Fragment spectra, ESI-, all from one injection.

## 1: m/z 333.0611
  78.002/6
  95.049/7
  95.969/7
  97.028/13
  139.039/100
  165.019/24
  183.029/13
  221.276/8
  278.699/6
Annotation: C16H13O8-; most likely C16H14O8 as [M-H]-. No structure assigned.

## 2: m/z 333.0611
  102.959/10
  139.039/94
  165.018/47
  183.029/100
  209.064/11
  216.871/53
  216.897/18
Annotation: C16H13O8-; most likely C16H14O8 as [M-H]-. No structure assigned.

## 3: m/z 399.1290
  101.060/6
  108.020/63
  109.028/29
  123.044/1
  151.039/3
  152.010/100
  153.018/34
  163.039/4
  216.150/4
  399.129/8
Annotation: Best ion formula, uncertain: C18H23O10-.

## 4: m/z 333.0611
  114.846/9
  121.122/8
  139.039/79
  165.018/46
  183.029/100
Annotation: C16H13O8-; most likely C16H14O8 as [M-H]-. No structure assigned.

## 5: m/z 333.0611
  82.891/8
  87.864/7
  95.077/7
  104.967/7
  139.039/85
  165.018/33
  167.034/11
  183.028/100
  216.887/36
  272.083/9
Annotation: C16H13O8-; most likely C16H14O8 as [M-H]-. No structure assigned.

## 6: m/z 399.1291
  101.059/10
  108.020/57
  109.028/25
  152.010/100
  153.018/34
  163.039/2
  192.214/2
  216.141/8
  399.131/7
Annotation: Best ion formula, uncertain: C18H23O10-.

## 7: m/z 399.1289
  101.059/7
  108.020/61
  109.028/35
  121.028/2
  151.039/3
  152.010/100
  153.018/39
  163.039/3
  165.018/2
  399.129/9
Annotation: Best ion formula, uncertain: C18H23O10-.

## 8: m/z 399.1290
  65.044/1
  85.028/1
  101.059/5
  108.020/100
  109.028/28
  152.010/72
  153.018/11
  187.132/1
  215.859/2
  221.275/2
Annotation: Best ion formula, uncertain: C18H23O10-.

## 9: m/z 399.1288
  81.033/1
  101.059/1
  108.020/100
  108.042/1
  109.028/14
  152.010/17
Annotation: Best ion formula, uncertain: C18H23O10-.

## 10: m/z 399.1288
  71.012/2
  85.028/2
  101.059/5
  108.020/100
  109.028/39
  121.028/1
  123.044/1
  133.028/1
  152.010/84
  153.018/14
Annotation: Best ion formula, uncertain: C18H23O10-.

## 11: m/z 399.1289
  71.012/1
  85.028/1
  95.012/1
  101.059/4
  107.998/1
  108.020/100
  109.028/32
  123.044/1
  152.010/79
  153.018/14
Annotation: Best ion formula, uncertain: C18H23O10-.

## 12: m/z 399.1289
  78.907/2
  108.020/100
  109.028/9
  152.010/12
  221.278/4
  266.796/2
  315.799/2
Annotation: C18H23O10-; most likely C18H24O10 as [M-H]-. No structure assigned.

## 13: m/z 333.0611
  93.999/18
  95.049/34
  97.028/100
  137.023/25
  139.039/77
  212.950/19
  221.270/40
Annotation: Composition C16H13O8-; not identified further.

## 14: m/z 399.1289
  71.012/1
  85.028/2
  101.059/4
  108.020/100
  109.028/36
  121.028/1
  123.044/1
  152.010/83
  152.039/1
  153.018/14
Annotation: Best ion formula, uncertain: C18H23O10-.

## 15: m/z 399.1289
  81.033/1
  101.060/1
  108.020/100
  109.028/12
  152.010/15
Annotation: Best ion formula, uncertain: C18H23O10-.
